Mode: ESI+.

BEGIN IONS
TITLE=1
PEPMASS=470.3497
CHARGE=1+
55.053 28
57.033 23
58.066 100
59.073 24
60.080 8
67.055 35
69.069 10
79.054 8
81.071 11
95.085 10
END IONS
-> Small ions: 81.071 C6H9+, 79.054 C6H7+, 69.069 C5H9+, 67.055 C5H7+, 60.080 C3H10N+, 58.066 C3H8N+, 57.033 C3H5O+, 55.053 C4H7+. No formula scored well. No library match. Retention 2.3 min.

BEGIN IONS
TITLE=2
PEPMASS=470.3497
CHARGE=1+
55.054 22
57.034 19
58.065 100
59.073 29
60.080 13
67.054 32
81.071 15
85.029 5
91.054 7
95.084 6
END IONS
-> Small ions: 85.029 C4H5O2+, 81.071 C6H9+, 67.054 C5H7+, 60.080 C3H10N+, 58.065 C3H8N+, 57.034 C3H5O+, 55.054 C4H7+. Ranked ion formulas (unconfirmed): C26H48NO6+ (85% of fragment height). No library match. Retention 2.3 min.

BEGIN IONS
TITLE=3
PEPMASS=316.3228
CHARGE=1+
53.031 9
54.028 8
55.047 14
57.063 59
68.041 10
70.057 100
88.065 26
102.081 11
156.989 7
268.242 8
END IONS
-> Best ion formula, uncertain: C19H42NO2+. A better scan would help confirm this. Some main peaks are unassigned, so the spectrum may be mixed. Retention 2.3 min.

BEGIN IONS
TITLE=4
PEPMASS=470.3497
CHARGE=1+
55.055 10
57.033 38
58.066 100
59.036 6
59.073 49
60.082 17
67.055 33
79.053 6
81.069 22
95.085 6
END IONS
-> Small ions: 67.055 C5H7+, 60.082 C3H10N+, 58.066 C3H8N+, 57.033 C3H5O+, 55.055 C4H7+. No formula scored well. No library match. Retention 2.3 min.

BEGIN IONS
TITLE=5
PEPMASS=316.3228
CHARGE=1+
53.038 30 C4H5+
55.041 19
55.054 54 C4H7+
57.070 100 C4H9+
58.064 11 C3H8N+
70.066 80 C4H8N+
86.057 9
91.056 23
END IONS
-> [M+H]+ of C19H41NO2; a weak lead is 2-[2-hydroxyethyl(pentadecyl)amino]ethanol, CCCCCCCCCCCCCCCN(CCO)CCO or something close to it. Estimated probability 0.53. Retention 2.3 min.
Ranked candidates for C19H41NO2 [M+H]+: 2-[2-hydroxyethyl(pentadecyl)amino]ethanol, CCCCCCCCCCCCCCCN(CCO)CCO, p=0.53 | other, p=0.47

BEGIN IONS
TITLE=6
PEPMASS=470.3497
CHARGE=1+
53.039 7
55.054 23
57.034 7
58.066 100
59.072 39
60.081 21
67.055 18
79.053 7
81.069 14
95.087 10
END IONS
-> Small ions: 67.055 C5H7+, 60.081 C3H10N+, 58.066 C3H8N+, 57.034 C3H5O+, 55.054 C4H7+, 53.039 C4H5+. Ranked ion formulas (unconfirmed): C32H44N3+ (85% of fragment height). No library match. Retention 2.3 min.

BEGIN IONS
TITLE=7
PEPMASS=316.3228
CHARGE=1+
55.058 4
57.071 46 C4H9+
58.070 17
69.070 32 C5H9+
70.066 100
74.060 14
89.039 26
139.056 13
296.141 30
END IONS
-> Best ion formula, uncertain: C19H42NO2+. A better scan would help confirm this. Estimated probability 0.86. Retention 2.3 min.

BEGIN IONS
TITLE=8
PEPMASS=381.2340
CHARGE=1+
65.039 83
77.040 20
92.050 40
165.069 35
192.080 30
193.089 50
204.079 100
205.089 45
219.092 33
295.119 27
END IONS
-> Small ions: 92.050 C6H6N+, 65.039 C5H5+. No formula scored well. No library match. Retention 2.3 min.

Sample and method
Sample origin: Antarctic bacteria
Mass spectrometer: Agilent QTOF
Study: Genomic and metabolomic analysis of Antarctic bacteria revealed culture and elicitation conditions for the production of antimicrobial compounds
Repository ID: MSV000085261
